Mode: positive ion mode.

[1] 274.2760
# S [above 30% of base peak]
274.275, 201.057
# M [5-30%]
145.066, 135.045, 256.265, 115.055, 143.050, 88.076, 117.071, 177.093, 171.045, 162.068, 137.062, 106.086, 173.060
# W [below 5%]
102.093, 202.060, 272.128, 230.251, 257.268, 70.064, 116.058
Composition C16H36NO2+; not identified further. Retention time: 270 s.

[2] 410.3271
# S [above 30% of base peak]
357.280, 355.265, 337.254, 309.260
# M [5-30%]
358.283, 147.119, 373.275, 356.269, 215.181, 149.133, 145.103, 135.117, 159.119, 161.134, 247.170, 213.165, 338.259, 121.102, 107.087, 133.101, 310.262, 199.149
[M+NH4]+ of C24H40O4; probably Deoxycholic acid, CC(CCC(=O)O)C1CCC2C3CCC4CC(O)CCC4(C)C3CC(O)C12C or a near isomer. Likely class: Steroids and steroid derivatives. Retention time: 308 s.
Peaks:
- m/z 107.087 C8H11+
- m/z 121.102 C9H13+
- m/z 133.101 C10H13+
- m/z 135.117 C10H15+
- m/z 145.103 C11H13+
- m/z 147.119 C11H15+
- m/z 149.133 C11H17+
- m/z 159.119 C12H15+
- m/z 161.134 C12H17+
- m/z 199.149 C15H19+
- m/z 213.165 C16H21+
- m/z 215.181 C16H23+
- m/z 309.260 C23H33+
- m/z 357.280 C24H37O2+ loss of 2 H2O + NH3
Ranked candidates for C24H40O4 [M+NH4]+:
- Deoxycholic acid, CC(CCC(=O)O)C1CCC2C3CCC4CC(O)CCC4(C)C3CC(O)C12C 0.15
- Hyodeoxycholic acid, CC(CCC(=O)O)C1CCC2C3CC(O)C4CC(O)CCC4(C)C3CCC12C 0.11
- ChenoDeoxyCholic acid, CC(CCC(=O)O)C1CCC2C3C(O)CC4CC(O)CCC4(C)C3CCC12C 0.07
- CC1CCC2(C)C(C1)CC(O)C1C3CCC(C(C)CCC(=O)O)C3C(O)CC12 0.06
- CC(CCC(=O)O)C1CCC2C3CCC4CC(O)CCC4(C)C3C(O)CC12C 0.04
- not listed 0.57

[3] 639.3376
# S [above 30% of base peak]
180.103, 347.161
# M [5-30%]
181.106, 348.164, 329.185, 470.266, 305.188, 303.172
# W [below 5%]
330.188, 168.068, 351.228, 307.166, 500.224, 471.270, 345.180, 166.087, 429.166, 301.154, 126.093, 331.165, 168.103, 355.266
Likely formula C34H46N4O8 ([M+H]+, ion C34H47N4O8+). Retention time: 246 s.
Peaks:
- m/z 168.068 C8H10NO3+
- m/z 180.103 C10H14NO2+
- m/z 303.172 C17H23N2O3+
- m/z 470.266 C26H36N3O5+

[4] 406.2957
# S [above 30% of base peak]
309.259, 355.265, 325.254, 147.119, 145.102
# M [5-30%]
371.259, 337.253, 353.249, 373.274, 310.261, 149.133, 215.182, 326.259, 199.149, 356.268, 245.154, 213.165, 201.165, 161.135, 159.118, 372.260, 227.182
Likely formula C24H36O4 ([M+NH4]+, ion C24H40NO4+). Retention time: 294 s.
Peaks:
- m/z 145.102 C11H13+
- m/z 147.119 C11H15+
- m/z 149.133 C11H17+
- m/z 159.118 C12H15+
- m/z 161.135 C12H17+
- m/z 199.149 C15H19+
- m/z 201.165 C15H21+
- m/z 213.165 C16H21+
- m/z 215.182 C16H23+
- m/z 227.182 C17H23+
- m/z 245.154 C16H21O2+
- m/z 309.259 C23H33+ loss of CH7NO4
- m/z 325.254 C23H33O+ loss of CH7NO3
- m/z 353.249 C24H33O2+ loss of 2 H2O + NH3
- m/z 371.259 C24H35O3+ loss of H2O + NH3
Ranked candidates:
- 3,12-Diketocholanic acid, CC(CCC(=O)O)C1CCC2C3CCC4CC(=O)CCC4(C)C3CC(=O)C12C as [M+NH4]+ 0.49
- CC(CCC(N)=O)C1CCC2C3C(O)CC4CC(O)CCC4(C)C3CC(=O)C12C as [M+H]+ 0.04
- 7,12-Dioxo-5beta-cholan-24-oic acid, CC(CCC(=O)O)C1CCC2C3C(=O)CC4CCCCC4(C)C3CC(=O)C12C as [M+NH4]+ 0.03
- not listed 0.44

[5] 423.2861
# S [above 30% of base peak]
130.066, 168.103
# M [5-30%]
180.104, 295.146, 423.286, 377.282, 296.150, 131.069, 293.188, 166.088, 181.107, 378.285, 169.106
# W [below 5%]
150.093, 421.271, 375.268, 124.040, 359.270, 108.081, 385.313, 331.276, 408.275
Likely formula C23H38N2O5 ([M+H]+, ion C23H39N2O5+). A better scan would help confirm this. Retention time: 263 s.
Peaks:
- m/z 130.066 C9H8N+
- m/z 150.093 C9H12NO+
- m/z 166.088 C9H12NO2+
- m/z 168.103 C9H14NO2+
- m/z 180.104 C10H14NO2+
- m/z 293.188 C16H25N2O3+
- m/z 296.150 C15H22NO5+
- m/z 377.282 C22H37N2O3+ loss of CH2O2
- m/z 423.286 C23H39N2O5+ precursor

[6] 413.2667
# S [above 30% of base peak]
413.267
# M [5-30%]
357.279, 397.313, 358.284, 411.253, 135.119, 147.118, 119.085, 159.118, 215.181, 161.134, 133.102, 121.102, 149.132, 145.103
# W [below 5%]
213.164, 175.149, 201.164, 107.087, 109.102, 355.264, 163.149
Tentative composition C24H38NaO4+. Retention time: 308 s.
Peaks:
- m/z 107.087 C8H11+
- m/z 109.102 C8H13+
- m/z 121.102 C9H13+
- m/z 135.119 C10H15+
- m/z 145.103 C11H13+
- m/z 147.118 C11H15+
- m/z 159.118 C12H15+
- m/z 161.134 C12H17+
- m/z 215.181 C16H23+
- m/z 413.267 C24H38NaO4+ precursor
Ranked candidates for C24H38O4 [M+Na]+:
- Apocholic acid, CC(CCC(=O)O)C1CCC2=C3CCC4CC(O)CCC4(C)C3CC(O)C21C 0.36
- 7alpha,12alpha-Dihydroxy-5beta-chol-2-en-24-oic Acid, CC(CCC(=O)O)C1CCC2C3C(O)CC4CC=CCC4(C)C3CC(O)C12C 0.09
- not listed 0.55

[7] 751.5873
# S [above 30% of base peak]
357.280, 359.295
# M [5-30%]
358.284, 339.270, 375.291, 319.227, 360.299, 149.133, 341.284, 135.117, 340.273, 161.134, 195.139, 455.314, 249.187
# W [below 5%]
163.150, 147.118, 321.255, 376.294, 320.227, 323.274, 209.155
Tentatively CC(CCC(=O)O)C1CCC2C3CCC4CC(OC(=O)CCC(C)C5CCC6C7CCC8CC(O)CCC8(C)C7CC(O)C56C)CCC4(C)C3CCC12C or a related isomer (C48H78O6, [M+H]+). Likely class: Steroids and steroid derivatives. Retention time: 355 s.
Peaks:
- m/z 135.117 C10H15+
- m/z 147.118 C11H15+
- m/z 149.133 C11H17+
- m/z 161.134 C12H17+
- m/z 163.150 C12H19+
- m/z 195.139 C12H19O2+
- m/z 249.187 C16H25O2+
- m/z 319.227 C20H31O3+
- m/z 323.274 C24H35+
- m/z 339.270 C24H35O+
- m/z 341.284 C24H37O+
- m/z 357.280 C24H37O2+
- m/z 359.295 C24H39O2+
- m/z 375.291 C24H39O3+
- m/z 455.314 C29H43O4+
Ranked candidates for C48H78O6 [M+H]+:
- CC(CCC(=O)O)C1CCC2C3CCC4CC(OC(=O)CCC(C)C5CCC6C7CC(O)C8CC(O)CCC8(C)C7CCC56C)CCC4(C)C3CCC12C 0.12
- CC(CCC(=O)OC1CCC2(C)C(CCC3C2CC(O)C2(C)C(C(C)CCC(=O)O)CCC32)C1)C1CCC2C3CCC4CC(O)CCC4(C)C3CCC12C 0.09
- CC(CCC(=O)O)C1CCC2C3CCC4CC(OC(=O)CCC(C)C5CCC6C7CCC8CC(O)CCC8(C)C7CC(O)C56C)CCC4(C)C3CCC12C 0.08
- CC(CCC(=O)OC1CCC2(C)C(C1)CC(O)C1C2CCC2(C)C(C(C)CCC(=O)O)CCC12)C1CCC2C3CCC4CC(O)CCC4(C)C3CCC12C (in silico) 0.06
- CC(CCC(=O)O)C1CCC2C3CCC4CC(OC(=O)CCC(C)C5CCC6C7C(O)CC8CC(O)CCC8(C)C7CCC56C)CCC4(C)C3CCC12C 0.05
- not listed 0.60

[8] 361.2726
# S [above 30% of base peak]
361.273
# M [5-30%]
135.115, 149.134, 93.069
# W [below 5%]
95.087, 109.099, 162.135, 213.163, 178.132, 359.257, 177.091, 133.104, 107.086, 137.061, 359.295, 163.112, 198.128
Tentative composition C21H38NaO3+. Another ion of the same compound would help confirm this. Retention time: 377 s.
Peaks:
- m/z 95.087 C7H11+
- m/z 107.086 C8H11+
- m/z 133.104 C10H13+
- m/z 137.061 C8H9O2+
- m/z 149.134 C11H17+
- m/z 361.273 C21H38NaO3+ precursor

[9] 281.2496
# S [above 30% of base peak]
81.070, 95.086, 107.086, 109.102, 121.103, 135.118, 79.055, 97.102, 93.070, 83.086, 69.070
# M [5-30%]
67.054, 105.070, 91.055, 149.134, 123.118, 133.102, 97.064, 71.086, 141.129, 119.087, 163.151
Tentatively the lipid FA 18:1;O (C18H34O3, [M+H-H2O]+). Retention time: 368 s.
Peaks:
- m/z 67.054 C5H7+
- m/z 69.070 C5H9+
- m/z 71.086 C5H11+
- m/z 79.055 C6H7+
- m/z 81.070 C6H9+
- m/z 83.086 C6H11+
- m/z 91.055 C7H7+
- m/z 93.070 C7H9+
- m/z 95.086 C7H11+
- m/z 97.064 C6H9O+
- m/z 97.102 C7H13+
- m/z 105.070 C8H9+
- m/z 107.086 C8H11+
- m/z 109.102 C8H13+
- m/z 119.087 C9H11+
- m/z 121.103 C9H13+
- m/z 123.118 C9H15+
- m/z 133.102 C10H13+
- m/z 135.118 C10H15+
- m/z 141.129 C9H17O+
- m/z 149.134 C11H17+
- m/z 163.151 C12H19+

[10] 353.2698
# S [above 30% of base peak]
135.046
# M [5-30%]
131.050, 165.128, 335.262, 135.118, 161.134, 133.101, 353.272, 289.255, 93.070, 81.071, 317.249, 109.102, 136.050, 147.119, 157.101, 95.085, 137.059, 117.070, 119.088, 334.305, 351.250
Tentative composition C21H37O4+. Retention time: 353 s.
Peaks:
- m/z 81.071 C6H9+
- m/z 93.070 C7H9+
- m/z 95.085 C7H11+
- m/z 109.102 C8H13+
- m/z 117.070 C9H9+
- m/z 119.088 C9H11+
- m/z 131.050 C9H7O+
- m/z 133.101 C10H13+
- m/z 135.046 C8H7O2+
- m/z 135.118 C10H15+
- m/z 137.059 C8H9O2+
- m/z 147.119 C11H15+
- m/z 157.101 C12H13+
- m/z 161.134 C12H17+
- m/z 165.128 C11H17O+
- m/z 289.255 C20H33O+ loss of CH2O2 + H2O
- m/z 317.249 C21H33O2+ loss of 2 H2O
- m/z 335.262 C21H35O3+ loss of H2O
- m/z 353.272 C21H37O4+ precursor

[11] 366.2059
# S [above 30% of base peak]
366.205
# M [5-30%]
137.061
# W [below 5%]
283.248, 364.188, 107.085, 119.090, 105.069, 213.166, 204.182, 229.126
Likely Piperolein B, O=C(CCCCCCC=Cc1ccc2c(c1)OCO2)N1CCCCC1 (C21H29NO3, [M+Na]+). Another ion of the same compound would help confirm this. Retention time: 344 s.
Peaks:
- m/z 137.061 C8H9O2+
- m/z 213.166 C16H21+
- m/z 229.126 C15H17O2+
- m/z 366.205 C21H29NNaO3+ precursor

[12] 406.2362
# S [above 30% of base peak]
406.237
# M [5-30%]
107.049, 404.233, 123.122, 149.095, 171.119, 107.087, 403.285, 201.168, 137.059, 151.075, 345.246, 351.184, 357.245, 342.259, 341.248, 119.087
[M+Na]+ of C24H33NO3; probably guineensine, CC(C)CNC(=O)C=CC=CCCCCCCC=Cc1ccc2c(c1)OCO2 or a near isomer. Likely class: Benzodioxoles. Another ion of the same compound would help confirm this. Retention time: 373 s.
Peaks:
- m/z 107.087 C8H11+
- m/z 119.087 C9H11+
- m/z 171.119 C13H15+
- m/z 341.248 C23H33O2+ loss of CNNaO
- m/z 357.245 C23H33O3+ loss of CNNa
- m/z 406.237 C24H33NNaO3+ precursor

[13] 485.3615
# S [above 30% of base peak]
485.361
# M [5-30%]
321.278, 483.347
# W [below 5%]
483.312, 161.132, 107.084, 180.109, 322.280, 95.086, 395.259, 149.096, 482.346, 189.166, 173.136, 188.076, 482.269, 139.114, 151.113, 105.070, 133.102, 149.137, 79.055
Tentative composition C31H49O4+. The call may need more than this one scan. Retention time: 367 s.

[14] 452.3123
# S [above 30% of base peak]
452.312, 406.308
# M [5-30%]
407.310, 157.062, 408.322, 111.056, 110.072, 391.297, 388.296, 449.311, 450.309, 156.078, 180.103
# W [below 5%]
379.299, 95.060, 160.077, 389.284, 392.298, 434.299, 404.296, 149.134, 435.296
Likely formula C24H41N3O5 ([M+H]+, ion C24H42N3O5+). Retention time: 246 s.
Peaks:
- m/z 110.072 C5H8N3+
- m/z 111.056 C5H7N2O+
- m/z 156.078 C6H10N3O2+
- m/z 157.062 C6H9N2O3+
- m/z 180.103 C10H14NO2+
- m/z 379.299 C22H39N2O3+ loss of C2H3NO2
- m/z 391.297 C23H39N2O3+ loss of CH3NO2
- m/z 406.308 C23H40N3O3+ loss of CH2O2
- m/z 408.322 C23H42N3O3+ loss of CO2
Ranked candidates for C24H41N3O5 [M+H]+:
- O=C(O)CCCCCCCCCCCCCCCCC(=O)NC(Cc1cnc[nH]1)C(=O)O (in silico) 0.17
- not listed 0.83

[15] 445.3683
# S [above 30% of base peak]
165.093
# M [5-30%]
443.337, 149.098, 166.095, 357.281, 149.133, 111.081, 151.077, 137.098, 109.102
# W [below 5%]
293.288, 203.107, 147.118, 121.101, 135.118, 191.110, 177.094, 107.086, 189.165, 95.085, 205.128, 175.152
Likely formula C29H48O3 ([M+H]+, ion C29H49O3+). Likely class: Prenol lipids. Retention time: 387 s.
Peaks:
- m/z 109.102 C8H13+
- m/z 111.081 C7H11O+
- m/z 121.101 C9H13+
- m/z 135.118 C10H15+
- m/z 137.098 C9H13O+
- m/z 147.118 C11H15+
- m/z 149.098 C10H13O+
- m/z 149.133 C11H17+
- m/z 151.077 C9H11O2+
- m/z 165.093 C10H13O2+
- m/z 191.110 C12H15O2+
- m/z 203.107 C13H15O2+
- m/z 293.288 C20H37O+
- m/z 357.281 C24H37O2+ loss of C5H12O
Ranked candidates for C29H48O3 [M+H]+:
- Cc1c(C)c2c(c(C)c1O)CC(=O)C(C)(CCCC(C)CCCC(C)CCCC(C)C)O2 0.06
- Cc1c(C)c2c(c(C)c1O)CCC(C)(CCCC(C)CCCC(C)CCCC(C)C=O)O2 (in silico) 0.03
- Cc1c(C)c2c(c(C)c1O)CCC(C)(C(=O)CCC(C)CCCC(C)CCCC(C)C)O2 (in silico) 0.03
- not listed 0.88

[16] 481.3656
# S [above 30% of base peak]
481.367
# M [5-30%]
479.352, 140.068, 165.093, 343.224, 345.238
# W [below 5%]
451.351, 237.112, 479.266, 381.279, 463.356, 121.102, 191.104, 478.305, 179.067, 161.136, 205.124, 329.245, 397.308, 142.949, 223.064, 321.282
Losses from the precursor: H2O to 463.356. Retention time: 394 s.

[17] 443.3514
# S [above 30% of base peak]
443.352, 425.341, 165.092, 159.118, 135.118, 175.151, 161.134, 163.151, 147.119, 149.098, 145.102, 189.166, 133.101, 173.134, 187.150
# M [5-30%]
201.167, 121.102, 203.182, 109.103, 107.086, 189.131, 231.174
Composition C29H47O3+; not identified further. A better scan would help confirm this. Retention time: 334 s.
Peaks:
- m/z 107.086 C8H11+
- m/z 109.103 C8H13+
- m/z 121.102 C9H13+
- m/z 133.101 C10H13+
- m/z 135.118 C10H15+
- m/z 145.102 C11H13+
- m/z 147.119 C11H15+
- m/z 149.098 C10H13O+
- m/z 159.118 C12H15+
- m/z 161.134 C12H17+
- m/z 163.151 C12H19+
- m/z 165.092 C10H13O2+
- m/z 173.134 C13H17+
- m/z 175.151 C13H19+
- m/z 187.150 C14H19+
- m/z 189.131 C13H17O+
- m/z 189.166 C14H21+
- m/z 201.167 C15H21+
- m/z 203.182 C15H23+
- m/z 231.174 C16H23O+
- m/z 425.341 C29H45O2+ loss of H2O
- m/z 443.352 C29H47O3+ precursor

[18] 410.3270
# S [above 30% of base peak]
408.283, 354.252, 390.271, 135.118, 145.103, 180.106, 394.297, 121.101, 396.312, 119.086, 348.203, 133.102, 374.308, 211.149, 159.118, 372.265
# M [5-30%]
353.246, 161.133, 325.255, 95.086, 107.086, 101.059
Tentative composition C24H44NO4+. A better scan would help confirm this. Retention time: 250 s.
Peaks:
- m/z 95.086 C7H11+
- m/z 101.059 C5H9O2+
- m/z 107.086 C8H11+
- m/z 119.086 C9H11+
- m/z 121.101 C9H13+
- m/z 133.102 C10H13+
- m/z 135.118 C10H15+
- m/z 145.103 C11H13+
- m/z 159.118 C12H15+
- m/z 161.133 C12H17+
- m/z 211.149 C16H19+
- m/z 325.255 C23H33O+ loss of CH11NO3
- m/z 374.308 C24H40NO2+ loss of 2 H2O
- m/z 394.297 C23H40NO4+ loss of CH4
- m/z 396.312 C23H42NO4+ loss of CH2

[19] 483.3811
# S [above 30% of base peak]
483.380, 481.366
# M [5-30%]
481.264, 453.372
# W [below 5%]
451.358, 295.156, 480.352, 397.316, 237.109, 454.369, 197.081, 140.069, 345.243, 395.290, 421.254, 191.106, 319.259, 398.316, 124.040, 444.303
Tentative composition C30H52NaO3+. A better scan would help confirm this. Retention time: 405 s.

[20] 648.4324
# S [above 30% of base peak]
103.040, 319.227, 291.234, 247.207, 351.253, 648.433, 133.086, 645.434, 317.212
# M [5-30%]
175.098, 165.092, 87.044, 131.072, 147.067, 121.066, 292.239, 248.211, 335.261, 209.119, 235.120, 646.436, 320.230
Tentative composition C33H62NO11+. The call may need more than this one scan. Retention time: 357 s.
Peaks:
- m/z 87.044 C4H7O2+
- m/z 103.040 C4H7O3+
- m/z 121.066 C8H9O+
- m/z 131.072 C6H11O3+
- m/z 133.086 C6H13O3+
- m/z 147.067 C6H11O4+
- m/z 165.092 C10H13O2+
- m/z 175.098 C8H15O4+
- m/z 209.119 C12H17O3+
- m/z 235.120 C10H19O6+
- m/z 247.207 C17H27O+
- m/z 291.234 C19H31O2+
- m/z 317.212 C20H29O3+
- m/z 319.227 C20H31O3+
- m/z 335.261 C21H35O3+
- m/z 351.253 C21H35O4+
- m/z 648.433 C33H62NO11+ precursor

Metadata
Sample origin: Homo sapiens
Acquired on: maXis
Method: positive polarity, maXis Q-TOF
Material: homogenized human fecal material
Project: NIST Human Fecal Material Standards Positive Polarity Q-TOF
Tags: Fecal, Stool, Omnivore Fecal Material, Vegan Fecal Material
